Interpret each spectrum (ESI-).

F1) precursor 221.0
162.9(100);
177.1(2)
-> The ion is C8H5Cl2O3-. What was isolated is the M+2 isotope of that ion. RT 47.7 min. Collision energy 35.

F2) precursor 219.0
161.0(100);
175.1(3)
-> The ion is C8H5Cl2O3-. This scan alone may not settle the call. RT 47.7 min. Collision energy 35.

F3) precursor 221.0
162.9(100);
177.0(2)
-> The ion is C8H5Cl2O3-. What was isolated is the M+2 isotope of that ion. RT 47.7 min. Collision energy 35.

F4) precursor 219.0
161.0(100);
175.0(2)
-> Ion formula probably C8H5Cl2O3-. RT 47.7 min. Collision energy 35.

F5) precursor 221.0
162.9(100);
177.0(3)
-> The ion is C8H5Cl2O3-. What was isolated is the M+2 isotope of that ion. RT 47.7 min. Collision energy 35.

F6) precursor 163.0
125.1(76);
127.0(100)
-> Likely inorganic or metal-containing ion. This scan alone may not settle the call. RT 47.7 min. Collision energy 35.

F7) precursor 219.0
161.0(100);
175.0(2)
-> Ion formula probably C8H5Cl2O3-. RT 47.7 min. Collision energy 35.

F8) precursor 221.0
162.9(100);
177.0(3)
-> Ion formula probably C8H5Cl2O3-. What was isolated is the M+2 isotope of that ion. RT 47.8 min. Collision energy 35.

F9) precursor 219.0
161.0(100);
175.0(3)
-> The ion is C8H5Cl2O3-. RT 47.8 min. Collision energy 35.

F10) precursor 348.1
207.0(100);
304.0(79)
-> [M-H]- of C16H19N3O4S; a weak lead is Ampicillin, CC1(C)SC2C(NC(=O)C(N)c3ccccc3)C(=O)N2C1C(=O)O or something close to it. This scan alone may not settle the call. RT 47.8 min. Collision energy 35.
Ranked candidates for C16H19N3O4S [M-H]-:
- 56% Ampicillin, CC1(C)SC2C(NC(=O)C(N)c3ccccc3)C(=O)N2C1C(=O)O
- 3% CC1(C)SC2CN(NC(=O)Cc3ccccc3)C(=O)N2C1C(=O)O
- 3% CC1(C(=O)O)CSC2C(NC(=O)C(N)c3ccccc3)C(=O)N2C1
- 38% something else

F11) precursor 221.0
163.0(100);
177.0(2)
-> The ion is C8H5Cl2O3-. What was isolated is the M+2 isotope of that ion. RT 47.8 min. Collision energy 35.

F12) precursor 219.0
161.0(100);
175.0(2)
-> Ion formula probably C8H5Cl2O3-. This scan alone may not settle the call. RT 47.8 min. Collision energy 35.

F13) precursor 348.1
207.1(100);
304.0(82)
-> Ion formula probably C16H18N3O4S-. This scan alone may not settle the call. RT 47.8 min. Collision energy 35.

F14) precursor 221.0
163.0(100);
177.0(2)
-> Ion formula probably C8H5Cl2O3-. What was isolated is the M+2 isotope of that ion. RT 47.8 min. Collision energy 35.

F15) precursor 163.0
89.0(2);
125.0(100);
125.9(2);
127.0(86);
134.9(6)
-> Likely inorganic or metal-containing ion. This scan alone may not settle the call. RT 47.8 min. Collision energy 35.

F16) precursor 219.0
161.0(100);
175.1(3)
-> Ion formula probably C8H5Cl2O3-. RT 47.8 min. Collision energy 35.

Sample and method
Listed for the study as a whole: Jatropha curcas, blank sample
Acquired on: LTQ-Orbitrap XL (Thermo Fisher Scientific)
This injection: isolate: KDRI2022_SE15_JC0001; tissue: fruit; organism: Jatropha curcas; dev stage: stage 1 (female flower-buds)
Data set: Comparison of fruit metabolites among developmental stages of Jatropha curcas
